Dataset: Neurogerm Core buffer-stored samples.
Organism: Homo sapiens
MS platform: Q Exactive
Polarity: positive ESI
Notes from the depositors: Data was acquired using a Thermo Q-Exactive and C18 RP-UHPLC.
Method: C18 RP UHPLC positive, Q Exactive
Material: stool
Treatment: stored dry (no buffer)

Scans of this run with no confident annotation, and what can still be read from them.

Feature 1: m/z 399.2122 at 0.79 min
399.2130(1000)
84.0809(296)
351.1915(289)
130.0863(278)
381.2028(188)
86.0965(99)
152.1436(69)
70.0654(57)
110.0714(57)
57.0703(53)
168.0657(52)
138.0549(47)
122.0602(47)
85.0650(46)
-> Neutral losses: H2O to 381.2028. Tentative formulas, best first: C19H31N2O7+ 0.86. The first would be C19H30N2O7 as [M+H]+. Assuming C19H31N2O7+: fragments: 381.2028 C19H29N2O6+, 351.1915 C18H27N2O5+, 168.0657 C8H10NO3+, 152.1436 C10H18N+, 138.0549 C7H8NO2+, 130.0863 C6H12NO2+, 122.0602 C7H8NO+, 86.0965 C5H12N+, 85.0650 C5H9O+, 84.0809 C5H10N+, 70.0654 C4H8N+, 57.0703 C4H9+.

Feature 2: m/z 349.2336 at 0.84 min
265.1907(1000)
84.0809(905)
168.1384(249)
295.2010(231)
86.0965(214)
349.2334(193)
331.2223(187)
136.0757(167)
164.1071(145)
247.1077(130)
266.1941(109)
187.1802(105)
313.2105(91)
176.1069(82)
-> Ion C16H33N2O6+, likely [M+H]+ of C16H32N2O6; structure open.
Annotated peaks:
349.2334 = C16H33N2O6+ precursor
331.2223 = C16H31N2O5+ (loss of H2O)
313.2105 = C16H29N2O4+ (loss of 2 H2O)
295.2010 = C16H27N2O3+ (loss of 3 H2O)
265.1907 = C15H25N2O2+ (loss of CH8O4)
187.1802 = C10H23N2O+
176.1069 = C11H14NO+
168.1384 = C10H18NO+
164.1071 = C10H14NO+
136.0757 = C8H10NO+
86.0965 = C5H12N+
84.0809 = C5H10N+

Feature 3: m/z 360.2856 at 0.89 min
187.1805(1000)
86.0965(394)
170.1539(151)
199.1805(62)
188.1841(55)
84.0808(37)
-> Tentative formulas, best first: C18H38N3O4+ 0.69. Assuming C18H38N3O4+: fragment formulas: 199.1805 C11H23N2O+, 187.1805 C10H23N2O+, 170.1539 C10H20NO+, 86.0965 C5H12N+.

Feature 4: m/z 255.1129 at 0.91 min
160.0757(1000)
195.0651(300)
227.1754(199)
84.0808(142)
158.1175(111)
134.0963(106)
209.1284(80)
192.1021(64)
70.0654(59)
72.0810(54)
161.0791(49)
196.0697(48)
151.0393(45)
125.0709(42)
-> By mass alone: 134.0963 C9H12N+, 84.0808 C5H10N+, 72.0810 C4H10N+, 70.0654 C4H8N+. Tentative formulas, best first: C15H15N2O2+ 0.14.

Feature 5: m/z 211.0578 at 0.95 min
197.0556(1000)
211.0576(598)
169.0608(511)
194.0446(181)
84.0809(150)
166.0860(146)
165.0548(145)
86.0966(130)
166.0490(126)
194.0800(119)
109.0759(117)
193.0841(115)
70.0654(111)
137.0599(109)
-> By mass alone: 169.0608 C7H9N2O3+. Tentative formulas, best first: C9H8N4NaO+ 0.13.

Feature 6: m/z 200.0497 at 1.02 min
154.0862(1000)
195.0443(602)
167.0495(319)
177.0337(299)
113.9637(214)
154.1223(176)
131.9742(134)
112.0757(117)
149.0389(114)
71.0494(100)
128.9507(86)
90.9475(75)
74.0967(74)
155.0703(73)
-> By mass alone: 155.0703 C8H11O3+, 112.0757 C6H10NO+, 71.0494 C4H7O+.

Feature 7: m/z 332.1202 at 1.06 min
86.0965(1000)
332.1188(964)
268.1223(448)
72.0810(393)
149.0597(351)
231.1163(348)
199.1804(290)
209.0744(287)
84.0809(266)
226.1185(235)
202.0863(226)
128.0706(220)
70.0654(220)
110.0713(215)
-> By mass alone: 128.0706 C6H10NO2+, 86.0965 C5H12N+, 84.0809 C5H10N+, 72.0810 C4H10N+, 70.0654 C4H8N+.

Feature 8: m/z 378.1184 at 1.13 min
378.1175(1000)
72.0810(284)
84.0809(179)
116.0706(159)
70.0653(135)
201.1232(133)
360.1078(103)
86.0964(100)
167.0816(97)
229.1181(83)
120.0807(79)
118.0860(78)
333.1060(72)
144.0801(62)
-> Neutral losses: H2O to 360.1078. By mass alone: 167.0816 C8H11N2O2+, 144.0801 C10H10N+, 120.0807 C8H10N+, 118.0860 C5H12NO2+, 116.0706 C5H10NO2+, 86.0964 C5H12N+, 84.0809 C5H10N+, 72.0810 C4H10N+, 70.0653 C4H8N+.

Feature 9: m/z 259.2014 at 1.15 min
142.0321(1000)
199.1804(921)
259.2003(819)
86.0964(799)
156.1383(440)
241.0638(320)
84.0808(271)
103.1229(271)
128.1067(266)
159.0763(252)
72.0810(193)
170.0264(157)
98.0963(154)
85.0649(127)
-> Neutral losses: C2H4O2 to 199.1804. By mass alone: 159.0763 C6H11N2O3+, 156.1383 C9H18NO+, 103.1229 C5H15N2+, 98.0963 C6H12N+, 86.0964 C5H12N+, 85.0649 C5H9O+, 84.0808 C5H10N+, 72.0810 C4H10N+.

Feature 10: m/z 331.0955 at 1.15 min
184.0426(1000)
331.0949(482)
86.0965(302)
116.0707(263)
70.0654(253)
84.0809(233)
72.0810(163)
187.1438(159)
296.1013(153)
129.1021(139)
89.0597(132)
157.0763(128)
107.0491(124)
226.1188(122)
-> Best ion formula, uncertain: C13H19N2O6S+.
Annotated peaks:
331.0949 = C13H19N2O6S+ precursor
296.1013 = C13H16N2O6+•
226.1188 = C12H18O4+•
184.0426 = C8H10NO2S+
157.0763 = C10H9N2+
129.1021 = C6H13N2O+
116.0707 = C5H10NO2+
107.0491 = C7H7O+
89.0597 = C4H9O2+
86.0965 = C5H12N+
84.0809 = C5H10N+
72.0810 = C4H10N+
70.0654 = C4H8N+

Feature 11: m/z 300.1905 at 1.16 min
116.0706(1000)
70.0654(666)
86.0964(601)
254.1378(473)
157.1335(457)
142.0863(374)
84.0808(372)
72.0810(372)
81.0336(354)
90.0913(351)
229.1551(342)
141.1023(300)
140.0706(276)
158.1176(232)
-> Best ion formula, uncertain: C14H26N3O4+. Another ion of the same compound would help confirm this.
Annotated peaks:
254.1378 = C13H20NO4+ (loss of CH6N2)
229.1551 = C11H21N2O3+ (loss of C3H5NO)
158.1176 = C8H16NO2+
157.1335 = C8H17N2O+
142.0863 = C7H12NO2+
141.1023 = C7H13N2O+
140.0706 = C7H10NO2+
116.0706 = C5H10NO2+
90.0913 = C4H12NO+
86.0964 = C5H12N+
84.0808 = C5H10N+
81.0336 = C5H5O+
72.0810 = C4H10N+
70.0654 = C4H8N+

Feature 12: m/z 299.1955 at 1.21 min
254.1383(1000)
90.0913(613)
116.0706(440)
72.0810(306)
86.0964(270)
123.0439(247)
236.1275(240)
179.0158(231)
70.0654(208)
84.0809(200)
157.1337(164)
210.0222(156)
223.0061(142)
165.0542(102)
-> Neutral losses: C2H7N to 254.1383. By mass alone: 157.1337 C8H17N2O+, 116.0706 C5H10NO2+, 90.0913 C4H12NO+, 86.0964 C5H12N+, 84.0809 C5H10N+, 72.0810 C4H10N+, 70.0654 C4H8N+. Tentative formulas, best first: C15H27N2O4+ 0.27.

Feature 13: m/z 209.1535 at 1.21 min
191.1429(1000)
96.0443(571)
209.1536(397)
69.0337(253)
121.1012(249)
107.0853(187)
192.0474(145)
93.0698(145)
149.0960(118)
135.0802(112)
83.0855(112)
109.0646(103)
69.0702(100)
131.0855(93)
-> Ion C13H21O2+, likely [M+H]+ of C13H20O2; structure open.
Annotated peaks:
209.1536 = C13H21O2+ precursor
191.1429 = C13H19O+ (loss of H2O)
149.0960 = C10H13O+ (loss of C3H8O)
135.0802 = C9H11O+ (loss of C4H10O)
131.0855 = C10H11+ (loss of C3H10O2)
121.1012 = C9H13+ (loss of C4H8O2)
109.0646 = C7H9O+
107.0853 = C8H11+
93.0698 = C7H9+
83.0855 = C6H11+
69.0702 = C5H9+
69.0337 = C4H5O+

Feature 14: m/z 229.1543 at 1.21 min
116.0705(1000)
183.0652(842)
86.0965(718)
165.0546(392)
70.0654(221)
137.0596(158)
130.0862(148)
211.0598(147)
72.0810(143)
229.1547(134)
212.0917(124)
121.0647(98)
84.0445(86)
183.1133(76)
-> Ion C11H21N2O3+, likely [M+H]+ of C11H20N2O3; structure open. Likely class: Carboxylic acids and derivatives.
Chance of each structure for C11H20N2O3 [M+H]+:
Leucylproline, CC(C)CC(N)C(=O)N1CCCC1C(=O)O (21%)
H-Ile-Pro-OH, CCC(C)C(N)C(=O)N1CCCC1C(=O)O (12%)
other (67%)
Annotated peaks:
229.1547 = C11H21N2O3+ precursor
183.1133 = C9H15N2O2+ (loss of C2H6O)
137.0596 = C8H9O2+ (loss of C3H12N2O)
130.0862 = C6H12NO2+ (loss of C5H9NO)
121.0647 = C8H9O+
116.0705 = C5H10NO2+
86.0965 = C5H12N+
84.0445 = C4H6NO+
72.0810 = C4H10N+
70.0654 = C4H8N+

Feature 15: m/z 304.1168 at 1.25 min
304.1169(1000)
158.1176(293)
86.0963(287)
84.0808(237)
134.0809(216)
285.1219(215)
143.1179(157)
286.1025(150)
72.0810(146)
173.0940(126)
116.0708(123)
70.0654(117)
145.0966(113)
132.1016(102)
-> By mass alone: 158.1176 C8H16NO2+, 145.0966 C6H13N2O2+, 143.1179 C7H15N2O+, 134.0809 C5H12NO3+, 116.0708 C5H10NO2+, 86.0963 C5H12N+, 84.0808 C5H10N+, 72.0810 C4H10N+, 70.0654 C4H8N+.
